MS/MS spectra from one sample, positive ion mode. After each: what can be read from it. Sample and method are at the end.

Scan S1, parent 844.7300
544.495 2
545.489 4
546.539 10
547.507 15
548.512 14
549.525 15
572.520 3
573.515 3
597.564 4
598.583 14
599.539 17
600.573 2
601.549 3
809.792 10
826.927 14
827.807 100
Best ion formula, uncertain: C53H96NO6+. The selected precursor is its M+2 isotope peak. RT 26.3 min.

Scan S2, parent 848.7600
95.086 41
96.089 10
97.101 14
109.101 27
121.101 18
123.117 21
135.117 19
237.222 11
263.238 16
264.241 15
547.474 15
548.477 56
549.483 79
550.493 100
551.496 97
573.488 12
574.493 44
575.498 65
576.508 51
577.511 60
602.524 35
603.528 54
Best ion formula, uncertain: C53H100NO6+. The selected precursor is its M+2 isotope peak. RT 27.2 min.

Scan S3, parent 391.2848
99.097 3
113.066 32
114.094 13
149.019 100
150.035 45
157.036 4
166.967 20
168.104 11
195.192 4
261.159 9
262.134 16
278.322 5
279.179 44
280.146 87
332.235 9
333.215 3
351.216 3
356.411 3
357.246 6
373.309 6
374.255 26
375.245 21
Ion formula C24H39O4+; adduct and structure open. This scan alone may not settle the call. Some main peaks are unassigned, so the spectrum may be mixed. RT 25.7 min.

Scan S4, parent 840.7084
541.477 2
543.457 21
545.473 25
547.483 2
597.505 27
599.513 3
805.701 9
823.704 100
Best ion formula, uncertain: C53H94NO6+. This scan alone may not settle the call. RT 25.8 min.
Peak assignments: m/z 823.704 C53H93NO5+•

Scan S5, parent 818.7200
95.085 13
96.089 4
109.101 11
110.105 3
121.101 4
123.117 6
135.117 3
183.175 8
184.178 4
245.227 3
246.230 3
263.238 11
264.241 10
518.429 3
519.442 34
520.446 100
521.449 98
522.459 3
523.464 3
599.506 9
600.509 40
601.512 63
Low-mass fragments fit 123.117 C9H15+, 109.101 C8H13+, 95.085 C7H11+. No confident formula. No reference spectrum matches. RT 26.2 min.

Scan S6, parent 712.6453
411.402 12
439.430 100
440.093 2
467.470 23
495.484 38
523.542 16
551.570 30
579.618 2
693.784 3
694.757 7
Ion formula C43H86NO6+; adduct and structure open. This scan alone may not settle the call. Some main peaks are unassigned, so the spectrum may be mixed. RT 26.1 min.

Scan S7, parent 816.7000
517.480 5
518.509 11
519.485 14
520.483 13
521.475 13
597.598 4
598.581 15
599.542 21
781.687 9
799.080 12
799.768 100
Best ion formula, uncertain: C51H92NO6+. The selected precursor is its M+2 isotope peak. RT 25.7 min.

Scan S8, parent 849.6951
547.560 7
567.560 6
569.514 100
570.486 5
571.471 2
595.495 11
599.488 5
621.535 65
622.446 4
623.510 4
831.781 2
Best ion formula, uncertain: C53H94NaO6+. RT 26.8 min.
Peak assignments: m/z 595.495 C36H67O6+ | m/z 569.514 C35H69O5+

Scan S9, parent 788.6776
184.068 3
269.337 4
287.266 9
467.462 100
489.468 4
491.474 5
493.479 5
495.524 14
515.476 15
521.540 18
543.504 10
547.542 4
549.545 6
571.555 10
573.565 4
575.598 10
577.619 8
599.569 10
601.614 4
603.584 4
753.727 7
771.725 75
Best ion formula, uncertain: C49H90NO6+. This scan alone may not settle the call. RT 25.9 min.

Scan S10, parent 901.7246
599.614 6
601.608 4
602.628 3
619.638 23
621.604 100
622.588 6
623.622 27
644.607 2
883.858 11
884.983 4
Ion formula C57H98NaO6+; adduct and structure open. This scan alone may not settle the call. RT 26.9 min.

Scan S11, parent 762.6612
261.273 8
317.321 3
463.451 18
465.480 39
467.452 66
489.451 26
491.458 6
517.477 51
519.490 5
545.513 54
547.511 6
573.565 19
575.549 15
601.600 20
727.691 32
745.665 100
Ion formula C47H88NO6+; adduct and structure open. This scan alone may not settle the call. RT 25.5 min.

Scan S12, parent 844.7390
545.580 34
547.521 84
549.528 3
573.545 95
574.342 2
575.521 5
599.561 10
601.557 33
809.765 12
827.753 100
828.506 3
Best ion formula, uncertain: C53H98NO6+. This scan alone may not settle the call. RT 26.7 min.

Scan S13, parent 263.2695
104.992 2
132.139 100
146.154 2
Best ion formula, uncertain: C14H35N2O2+. RT 25.8 min.
Peak assignments: m/z 132.139 C7H18NO+

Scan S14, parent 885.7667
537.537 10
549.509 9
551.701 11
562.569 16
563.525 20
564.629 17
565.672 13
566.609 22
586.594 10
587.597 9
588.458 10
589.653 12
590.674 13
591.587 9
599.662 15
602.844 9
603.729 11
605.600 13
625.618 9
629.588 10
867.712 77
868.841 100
Best ion formula, uncertain: C55H101N2O6+. This ion alone may not settle the call. RT 26.8 min.

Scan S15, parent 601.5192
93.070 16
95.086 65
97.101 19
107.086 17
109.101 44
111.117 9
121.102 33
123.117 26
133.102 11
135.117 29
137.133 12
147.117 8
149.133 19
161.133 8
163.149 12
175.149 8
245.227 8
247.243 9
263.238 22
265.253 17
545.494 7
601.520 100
Best ion formula, uncertain: C39H69O4+. RT 27.3 min.
Peak assignments: m/z 601.520 C39H69O4+ (precursor) | m/z 545.494 C36H65O3+ (C3H4O lost) | m/z 265.253 C18H33O+ | m/z 263.238 C18H31O+ | m/z 247.243 C18H31+ | m/z 245.227 C18H29+ | m/z 175.149 C13H19+ | m/z 163.149 C12H19+ | m/z 161.133 C12H17+ | m/z 149.133 C11H17+ | m/z 147.117 C11H15+ | m/z 137.133 C10H17+ | m/z 135.117 C10H15+ | m/z 133.102 C10H13+ | m/z 123.117 C9H15+ | m/z 121.102 C9H13+ | m/z 111.117 C8H15+ | m/z 109.101 C8H13+ | m/z 107.086 C8H11+ | m/z 97.101 C7H13+ | m/z 95.086 C7H11+ | m/z 93.070 C7H9+

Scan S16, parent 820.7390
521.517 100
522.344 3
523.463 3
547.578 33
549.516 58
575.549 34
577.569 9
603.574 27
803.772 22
Best ion formula, uncertain: C51H98NO6+. This scan alone may not settle the call. RT 27.1 min.

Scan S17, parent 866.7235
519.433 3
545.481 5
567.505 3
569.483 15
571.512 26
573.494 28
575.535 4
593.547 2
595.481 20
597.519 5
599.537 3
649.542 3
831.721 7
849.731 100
Ion formula C55H96NO6+; adduct and structure open. Some main peaks are unassigned, so the spectrum may be mixed. RT 26.0 min.

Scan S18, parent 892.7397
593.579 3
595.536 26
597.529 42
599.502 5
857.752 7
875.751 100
Best ion formula, uncertain: C57H98NO6+. Some main peaks are unassigned, so the spectrum may be mixed. RT 26.0 min.

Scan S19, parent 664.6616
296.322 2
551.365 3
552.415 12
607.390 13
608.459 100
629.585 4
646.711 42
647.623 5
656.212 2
Best ion formula, uncertain: C43H86NO3+. This scan alone may not settle the call. Some main peaks are unassigned, so the spectrum may be mixed. RT 25.5 min.

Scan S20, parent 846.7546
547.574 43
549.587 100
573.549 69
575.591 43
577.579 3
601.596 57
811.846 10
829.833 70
Best ion formula, uncertain: C53H100NO6+. RT 27.3 min.

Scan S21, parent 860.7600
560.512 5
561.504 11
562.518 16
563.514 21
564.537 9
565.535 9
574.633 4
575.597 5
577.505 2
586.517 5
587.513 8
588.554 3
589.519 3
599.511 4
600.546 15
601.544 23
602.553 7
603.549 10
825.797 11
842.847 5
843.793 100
Best ion formula, uncertain: C54H100NO6+. The selected precursor is its M+2 isotope peak. RT 27.1 min.

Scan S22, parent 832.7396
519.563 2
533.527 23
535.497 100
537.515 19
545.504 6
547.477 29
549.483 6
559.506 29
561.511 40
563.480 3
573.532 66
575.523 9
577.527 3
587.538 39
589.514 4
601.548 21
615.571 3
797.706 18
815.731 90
Ion formula C52H98NO6+; adduct and structure open. This scan alone may not settle the call. RT 27.0 min.

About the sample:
Organism or sample type: Homo sapiens
Mass spectrometer: LTQ Velos ETD
Run details: material: blood plasma; clinical group: reference population, no known metabolic disease; method: LC-MS/MS lipidomics positive mode
Study: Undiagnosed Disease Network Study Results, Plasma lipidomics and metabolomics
